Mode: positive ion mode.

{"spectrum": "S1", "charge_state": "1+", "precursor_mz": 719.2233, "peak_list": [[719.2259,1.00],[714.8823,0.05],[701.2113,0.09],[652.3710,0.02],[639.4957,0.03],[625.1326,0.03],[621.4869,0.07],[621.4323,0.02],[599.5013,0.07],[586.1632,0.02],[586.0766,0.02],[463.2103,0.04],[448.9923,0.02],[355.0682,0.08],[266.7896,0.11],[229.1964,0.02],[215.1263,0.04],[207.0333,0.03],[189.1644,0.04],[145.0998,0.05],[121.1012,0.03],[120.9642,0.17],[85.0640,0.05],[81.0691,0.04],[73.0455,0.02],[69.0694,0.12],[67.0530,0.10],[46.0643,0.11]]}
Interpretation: Precursor loses H2O to 701.2113. Small ions: 121.1012 C9H13+, 69.0694 C5H9+, 46.0643 C2H8N+. RT = 375 s

{"spectrum": "S2", "charge_state": "1+", "precursor_mz": 709.4777, "peak_list": [[709.4752,1.00,"C38H71NaO8P+ (precursor)"],[681.3539,0.02],[664.3645,0.02],[641.4960,0.01],[601.9349,0.01],[600.4183,0.01],[599.1827,0.01],[598.4869,0.04],[598.1541,0.02],[597.9837,0.01],[597.7787,0.01],[597.4822,0.29],[576.0443,0.01],[575.8248,0.01],[575.4975,0.07],[574.6918,0.01],[370.2377,0.01],[365.2421,0.02],[355.3119,0.01],[292.0298,0.02],[235.0814,0.02],[186.2221,0.11],[134.9817,0.08,"CH5NaO4P+"],[111.1154,0.02],[95.0843,0.02,"C7H11+"],[88.9837,0.02,"H2NaO4+"],[85.1021,0.04,"C6H13+"],[69.0682,0.01]]}
Interpretation: [M+Na]+ of C38H71O8P; probably CCCCCC=CCC=CCCCCCCCC(=O)OC(COC(=O)CCCCCCCCCCCCCCC)COP(=O)(O)OC or a near isomer. Likely class: Glycerophospholipids. Estimated probability 0.75. RT = 483 s.
Structure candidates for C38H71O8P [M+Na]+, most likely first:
22% CCCCCC=CCC=CCCCCCCCC(=O)OC(COC(=O)CCCCCCCCCCCCCCC)COP(=O)(O)OC
78% something else

{"spectrum": "S3", "charge_state": "1+", "precursor_mz": 733.4774, "peak_list": [[733.4726,0.11,"C40H71NaO8P+ (precursor)"],[639.5016,0.08],[622.4858,0.09],[621.4823,0.23],[600.4982,0.03],[599.4986,0.04],[566.8334,0.04],[477.2298,0.05],[477.0341,0.07],[471.2322,0.04],[459.2389,0.03],[453.2390,0.10],[451.2250,0.03],[425.3956,0.08,"C27H53O3+"],[421.1976,0.07],[303.2137,0.13],[175.1458,0.07],[137.1329,0.03],[135.0417,0.05,"C6H8NaO2+"],[134.9815,1.00,"CH5NaO4P+"],[109.1004,0.08,"C8H13+"],[107.0844,0.09,"C8H11+"],[105.0702,0.03],[97.0983,0.05],[95.0853,0.26,"C7H11+"],[91.0524,0.03],[71.0852,0.13,"C5H11+"],[67.0540,0.29,"C5H7+"]]}
Interpretation: A weak lead: PA 37:4, C40H71O8P, [M+Na]+. Another ion of the same compound would help confirm this. Estimated probability 0.64. RT = 483 s

{"spectrum": "S4", "precursor_mz": 429.3727, "peak_list": [[429.3730,1.00,"C29H49O2+ (precursor)"],[401.3383,0.01,"C27H45O2+ (loss of C2H4)"],[346.9905,0.01],[341.2859,0.01],[329.2767,0.02],[303.2315,0.01,"C20H31O2+"],[247.1692,0.01,"C16H23O2+"],[233.2426,0.01],[229.1593,0.01,"C16H21O+"],[215.1424,0.03,"C15H19O+"],[175.1121,0.01,"C12H15O+"],[165.1584,0.01],[165.0910,0.12,"C10H13O2+"],[163.1119,0.06,"C11H15O+"],[137.1265,0.01],[137.0941,0.05],[133.1001,0.02,"C10H13+"],[111.1177,0.02,"C8H15+"],[71.0854,0.01,"C5H11+"],[56.0484,0.01]]}
Interpretation: Tentative composition C29H49O2+. Estimated probability 0.79. RT = 460 s

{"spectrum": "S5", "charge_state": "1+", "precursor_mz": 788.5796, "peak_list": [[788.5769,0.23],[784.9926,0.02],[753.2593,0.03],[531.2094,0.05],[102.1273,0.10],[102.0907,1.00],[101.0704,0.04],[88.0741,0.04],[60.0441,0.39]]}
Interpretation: Small ions: 102.1273 C6H16N+, 60.0441 C2H6NO+. RT = 478 s

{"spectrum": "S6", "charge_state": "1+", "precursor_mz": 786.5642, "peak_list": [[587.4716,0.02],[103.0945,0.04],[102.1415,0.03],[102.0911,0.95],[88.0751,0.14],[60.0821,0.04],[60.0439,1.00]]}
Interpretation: Small ions: 88.0751 C4H10NO+, 60.0439 C2H6NO+. RT = 584 s

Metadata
Organism or sample type: Thapsia garganica
Preparation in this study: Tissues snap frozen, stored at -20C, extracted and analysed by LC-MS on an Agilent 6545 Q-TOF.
Dataset: Thapsia Chemical Defense
